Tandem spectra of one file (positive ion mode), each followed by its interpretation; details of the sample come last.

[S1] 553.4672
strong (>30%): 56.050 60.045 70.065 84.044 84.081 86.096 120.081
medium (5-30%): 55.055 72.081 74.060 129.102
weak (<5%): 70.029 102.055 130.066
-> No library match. Tentative formulas, best first: C31H61N4O4+ (score 0.29, explains 96%). Low-mass fragments fit 129.102 C6H13N2O+, 120.081 C8H10N+, 86.096 C5H12N+, 84.081 C5H10N+, 84.044 C4H6NO+, 74.060 C3H8NO+, 72.081 C4H10N+, 70.065 C4H8N+, 60.045 C2H6NO+, 56.050 C3H6N+, 55.055 C4H7+. Elutes at 8.2 min.

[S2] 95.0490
strong (>30%): 51.023 [C4H3+ loss of C2H4O] 56.965 95.049 [C6H7O+ precursor]
medium (5-30%): 50.016 [C4H2+•] 53.002 [C3HO+ loss of C3H6] 53.039 [C4H5+ loss of C2H2O] 59.049 67.054 [C5H7+ loss of CO] 77.039 [C6H5+ loss of H2O]
weak (<5%): 55.054
-> C6H7O+; most likely C6H6O as [M+H]+. No structure assigned. Class: Phenols. Elutes at 3.7 min.
Candidates for C6H6O [M+H]+, with the chance of each: Phenol, Oc1ccccc1 0.43 | something else 0.57

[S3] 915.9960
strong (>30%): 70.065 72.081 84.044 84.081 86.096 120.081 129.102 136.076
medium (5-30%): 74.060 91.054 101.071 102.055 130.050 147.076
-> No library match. Formula: undetermined. Low-mass fragments fit 147.076 C5H11N2O3+, 136.076 C8H10NO+, 130.050 C5H8NO3+, 129.102 C6H13N2O+, 120.081 C8H10N+, 102.055 C4H8NO2+, 101.071 C4H9N2O+, 91.054 C7H7+, 86.096 C5H12N+, 84.081 C5H10N+, 84.044 C4H6NO+, 74.060 C3H8NO+, 72.081 C4H10N+, 70.065 C4H8N+. Elutes at 9.5 min.

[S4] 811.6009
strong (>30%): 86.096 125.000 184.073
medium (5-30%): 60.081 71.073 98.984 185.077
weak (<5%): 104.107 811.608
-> Tentatively the lipid PC 38:4 (C46H84NO8P, [M+H]+). The selected precursor is its M+1 isotope peak. Elutes at 15.1 min.

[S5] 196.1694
strong (>30%): 196.170 [C12H22NO+ precursor]
medium (5-30%): 53.002 [C3HO+] 55.055 [C4H7+] 67.054 [C5H7+] 69.070 [C5H9+] 81.070 [C6H9+] 84.045 [C4H6NO+] 93.070 [C7H9+] 95.086 [C7H11+]
weak (<5%): 55.018 [C3H3O+] 56.050 [C3H6N+] 56.965 79.054 [C6H7+] 83.086 [C6H11+]
-> C12H22NO+; most likely C12H21NO as [M+H]+. No structure assigned. Elutes at 0.4 min.
Candidates for C12H21NO [M+H]+, with the chance of each: 5-[(E)-oct-1-enyl]pyrrolidin-2-one, CCCCCCC=CC1CCC(=O)N1 0.16 | something else 0.84

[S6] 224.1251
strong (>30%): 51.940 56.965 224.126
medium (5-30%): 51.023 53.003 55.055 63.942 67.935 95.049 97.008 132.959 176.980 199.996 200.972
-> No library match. Formula: undetermined. Low-mass fragments fit 55.055 C4H7+. Elutes at 6.7 min.

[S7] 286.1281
strong (>30%): 85.028 [C4H5O2+] 125.023 [C6H5O3+] 286.129 [C13H20NO6+ precursor]
medium (5-30%): 51.023 [C4H3+] 56.965 58.065 [C3H8N+] 60.081 [C3H10N+] 75.023 80.060 109.963 139.006 150.899 165.827
weak (<5%): 59.917
-> Best ion formula, uncertain: C13H20NO6+. Elutes at 2.5 min.

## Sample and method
Sample origin: Homo sapiens
MS platform: Q Exactive
Study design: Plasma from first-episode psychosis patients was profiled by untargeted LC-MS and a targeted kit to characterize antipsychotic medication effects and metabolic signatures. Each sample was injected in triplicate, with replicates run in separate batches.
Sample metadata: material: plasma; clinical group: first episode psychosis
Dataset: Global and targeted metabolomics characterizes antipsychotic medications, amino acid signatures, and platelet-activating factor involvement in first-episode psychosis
